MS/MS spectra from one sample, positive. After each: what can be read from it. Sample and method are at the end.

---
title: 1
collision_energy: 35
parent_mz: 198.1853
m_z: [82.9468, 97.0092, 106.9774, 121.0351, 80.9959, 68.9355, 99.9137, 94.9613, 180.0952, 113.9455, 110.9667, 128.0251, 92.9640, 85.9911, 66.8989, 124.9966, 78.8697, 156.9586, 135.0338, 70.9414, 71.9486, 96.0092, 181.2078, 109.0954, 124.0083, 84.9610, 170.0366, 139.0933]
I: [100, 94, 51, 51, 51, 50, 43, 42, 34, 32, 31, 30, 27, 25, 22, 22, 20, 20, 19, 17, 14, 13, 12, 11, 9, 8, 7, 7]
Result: Tentative composition C12H24NO+. Much of the strong signal is not assigned to this ion. Retention 48.7 min.

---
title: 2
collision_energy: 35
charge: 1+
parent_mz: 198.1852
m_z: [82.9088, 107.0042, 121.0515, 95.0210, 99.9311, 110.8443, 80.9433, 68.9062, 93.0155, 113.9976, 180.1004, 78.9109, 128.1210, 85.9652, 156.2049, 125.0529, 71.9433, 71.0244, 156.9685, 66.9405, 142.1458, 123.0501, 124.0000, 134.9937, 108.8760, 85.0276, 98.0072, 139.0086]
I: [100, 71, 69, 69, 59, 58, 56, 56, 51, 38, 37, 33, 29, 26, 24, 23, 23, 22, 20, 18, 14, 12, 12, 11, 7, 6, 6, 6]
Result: Tentative composition C12H24NO+. Much of the strong signal is not assigned to this ion. Retention 48.8 min.

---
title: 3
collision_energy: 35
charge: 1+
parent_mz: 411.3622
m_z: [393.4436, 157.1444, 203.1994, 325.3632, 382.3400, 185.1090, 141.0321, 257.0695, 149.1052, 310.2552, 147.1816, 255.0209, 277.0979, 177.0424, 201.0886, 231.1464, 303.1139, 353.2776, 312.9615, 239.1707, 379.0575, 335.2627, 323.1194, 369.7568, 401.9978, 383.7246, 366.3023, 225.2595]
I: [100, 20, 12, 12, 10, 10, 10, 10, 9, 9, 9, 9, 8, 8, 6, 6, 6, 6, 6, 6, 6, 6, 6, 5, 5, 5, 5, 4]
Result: Losses from the precursor: C3H2O3 to 325.3632. Retention 48.8 min.

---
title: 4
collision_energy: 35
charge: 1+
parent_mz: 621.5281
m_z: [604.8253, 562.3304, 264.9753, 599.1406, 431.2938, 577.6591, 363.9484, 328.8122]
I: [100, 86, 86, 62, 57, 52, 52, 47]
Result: Reads as inorganic or metal-containing ion. Estimated probability 0.65. Retention 49.0 min.

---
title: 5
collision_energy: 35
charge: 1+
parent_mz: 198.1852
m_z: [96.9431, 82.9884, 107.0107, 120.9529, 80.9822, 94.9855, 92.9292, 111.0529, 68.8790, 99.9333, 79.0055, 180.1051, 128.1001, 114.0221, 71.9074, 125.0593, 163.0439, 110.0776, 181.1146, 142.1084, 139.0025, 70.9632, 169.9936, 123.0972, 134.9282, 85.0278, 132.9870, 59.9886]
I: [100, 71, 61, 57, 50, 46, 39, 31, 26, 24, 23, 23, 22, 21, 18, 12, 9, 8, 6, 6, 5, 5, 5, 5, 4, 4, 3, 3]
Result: Tentative composition C12H24NO+. Much of the strong signal is not assigned to this ion. Retention 49.2 min.

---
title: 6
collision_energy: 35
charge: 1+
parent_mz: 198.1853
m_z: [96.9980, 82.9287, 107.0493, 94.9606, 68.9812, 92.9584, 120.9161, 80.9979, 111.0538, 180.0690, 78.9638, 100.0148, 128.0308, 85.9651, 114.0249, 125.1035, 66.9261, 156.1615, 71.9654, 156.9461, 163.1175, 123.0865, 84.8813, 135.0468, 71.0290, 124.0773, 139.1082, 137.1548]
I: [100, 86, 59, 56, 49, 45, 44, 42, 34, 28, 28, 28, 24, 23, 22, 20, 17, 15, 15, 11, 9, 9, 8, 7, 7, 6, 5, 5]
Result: Tentative composition C12H24NO+. Much of the strong signal is not assigned to this ion. Retention 49.2 min.

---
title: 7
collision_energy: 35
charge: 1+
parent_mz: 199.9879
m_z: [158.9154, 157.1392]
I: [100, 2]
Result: Reads as inorganic or metal-containing ion. Estimated probability 0.65. Retention 49.4 min.

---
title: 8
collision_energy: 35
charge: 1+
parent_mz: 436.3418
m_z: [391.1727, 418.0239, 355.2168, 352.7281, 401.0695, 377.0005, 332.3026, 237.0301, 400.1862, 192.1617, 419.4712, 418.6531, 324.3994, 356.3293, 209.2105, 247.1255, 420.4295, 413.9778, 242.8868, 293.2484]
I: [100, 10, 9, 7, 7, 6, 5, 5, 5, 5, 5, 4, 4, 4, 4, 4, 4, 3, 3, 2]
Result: Tentative composition C26H46NO4+. Much of the strong signal is not assigned to this ion. Retention 49.6 min.

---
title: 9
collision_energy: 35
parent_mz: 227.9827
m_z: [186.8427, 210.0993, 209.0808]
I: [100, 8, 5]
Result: Reads as inorganic or metal-containing ion. Estimated probability 0.65. Retention 49.6 min.

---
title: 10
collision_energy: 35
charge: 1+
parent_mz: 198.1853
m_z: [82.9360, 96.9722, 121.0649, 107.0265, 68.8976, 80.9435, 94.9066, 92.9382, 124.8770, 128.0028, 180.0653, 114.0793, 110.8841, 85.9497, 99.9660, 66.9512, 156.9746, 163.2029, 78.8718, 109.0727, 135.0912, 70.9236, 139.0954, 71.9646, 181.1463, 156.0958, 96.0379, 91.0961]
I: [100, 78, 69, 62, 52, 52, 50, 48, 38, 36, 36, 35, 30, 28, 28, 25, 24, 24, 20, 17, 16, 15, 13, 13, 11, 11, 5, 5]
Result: Tentative composition C12H24NO+. Much of the strong signal is not assigned to this ion. Retention 49.7 min.

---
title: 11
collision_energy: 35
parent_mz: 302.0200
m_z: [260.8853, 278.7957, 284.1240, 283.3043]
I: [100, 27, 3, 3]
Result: Reads as inorganic or metal-containing ion. Estimated probability 0.65. Retention 49.7 min.

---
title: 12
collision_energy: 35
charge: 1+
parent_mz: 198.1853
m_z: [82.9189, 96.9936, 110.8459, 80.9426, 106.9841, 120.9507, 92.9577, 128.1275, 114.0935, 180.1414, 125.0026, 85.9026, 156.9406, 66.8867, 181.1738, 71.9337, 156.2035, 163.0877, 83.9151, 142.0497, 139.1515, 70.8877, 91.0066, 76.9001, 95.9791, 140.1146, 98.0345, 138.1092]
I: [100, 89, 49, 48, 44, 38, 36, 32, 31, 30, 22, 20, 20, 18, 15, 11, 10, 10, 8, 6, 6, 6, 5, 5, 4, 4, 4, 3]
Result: Tentative composition C12H24NO+. Much of the strong signal is not assigned to this ion. Retention 50.2 min.

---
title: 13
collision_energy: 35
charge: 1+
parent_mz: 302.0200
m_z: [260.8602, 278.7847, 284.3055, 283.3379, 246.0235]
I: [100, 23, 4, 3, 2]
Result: Reads as inorganic or metal-containing ion. Estimated probability 0.65. Retention 50.2 min.

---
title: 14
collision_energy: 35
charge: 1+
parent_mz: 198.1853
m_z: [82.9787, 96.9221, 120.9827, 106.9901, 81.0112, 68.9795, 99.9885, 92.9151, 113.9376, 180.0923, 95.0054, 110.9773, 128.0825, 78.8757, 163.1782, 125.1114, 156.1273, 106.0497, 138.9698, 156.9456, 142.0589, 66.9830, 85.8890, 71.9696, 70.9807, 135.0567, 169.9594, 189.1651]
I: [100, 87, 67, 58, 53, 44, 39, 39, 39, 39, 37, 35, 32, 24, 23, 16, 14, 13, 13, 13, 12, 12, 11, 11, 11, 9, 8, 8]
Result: Tentative composition C12H24NO+. Much of the strong signal is not assigned to this ion. Retention 50.2 min.

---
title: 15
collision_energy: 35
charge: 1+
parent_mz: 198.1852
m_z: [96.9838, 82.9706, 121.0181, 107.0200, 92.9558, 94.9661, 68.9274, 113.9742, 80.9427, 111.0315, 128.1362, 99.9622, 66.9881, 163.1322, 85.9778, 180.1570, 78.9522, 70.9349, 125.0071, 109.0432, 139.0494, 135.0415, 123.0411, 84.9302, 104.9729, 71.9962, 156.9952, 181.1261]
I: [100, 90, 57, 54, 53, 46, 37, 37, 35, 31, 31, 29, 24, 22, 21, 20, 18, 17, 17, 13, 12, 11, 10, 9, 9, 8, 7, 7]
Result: Tentative composition C12H24NO+. Much of the strong signal is not assigned to this ion. Retention 50.6 min.

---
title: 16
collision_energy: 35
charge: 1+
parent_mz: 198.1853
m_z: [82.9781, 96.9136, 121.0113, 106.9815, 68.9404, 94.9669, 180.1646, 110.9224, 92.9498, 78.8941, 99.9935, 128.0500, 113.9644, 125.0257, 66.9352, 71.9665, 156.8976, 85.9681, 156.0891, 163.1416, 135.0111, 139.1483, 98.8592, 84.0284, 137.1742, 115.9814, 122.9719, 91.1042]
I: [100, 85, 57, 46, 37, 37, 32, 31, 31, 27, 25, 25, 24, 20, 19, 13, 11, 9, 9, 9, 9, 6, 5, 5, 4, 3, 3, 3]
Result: Tentative composition C12H24NO+. Much of the strong signal is not assigned to this ion. Retention 50.7 min.

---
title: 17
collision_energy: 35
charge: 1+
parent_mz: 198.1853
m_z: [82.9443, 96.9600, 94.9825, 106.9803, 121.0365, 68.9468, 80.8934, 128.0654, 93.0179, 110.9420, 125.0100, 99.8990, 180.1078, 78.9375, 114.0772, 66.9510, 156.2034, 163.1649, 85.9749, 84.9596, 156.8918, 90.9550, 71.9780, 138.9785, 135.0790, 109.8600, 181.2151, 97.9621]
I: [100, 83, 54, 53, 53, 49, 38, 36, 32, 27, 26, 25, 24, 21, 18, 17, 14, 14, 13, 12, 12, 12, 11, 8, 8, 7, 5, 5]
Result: Tentative composition C12H24NO+. Much of the strong signal is not assigned to this ion. Retention 51.2 min.

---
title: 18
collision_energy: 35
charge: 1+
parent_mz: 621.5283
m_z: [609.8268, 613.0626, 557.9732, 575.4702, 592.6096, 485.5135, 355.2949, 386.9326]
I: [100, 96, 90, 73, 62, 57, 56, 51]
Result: Reads as inorganic or metal-containing ion. Estimated probability 0.65. Retention 51.2 min.

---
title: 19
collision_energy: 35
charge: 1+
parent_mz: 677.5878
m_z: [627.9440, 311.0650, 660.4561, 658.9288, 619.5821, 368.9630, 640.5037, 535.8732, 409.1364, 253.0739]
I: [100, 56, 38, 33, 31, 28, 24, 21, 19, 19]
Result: Reads as inorganic or metal-containing ion. Estimated probability 0.65. The spectrum may be mixed. Retention 51.4 min.

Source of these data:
Mass spectrometer: LTQ-FT (Thermo Fisher Scientific)
Run details: a blank or control run
Title: LC-MS analysis of parsley
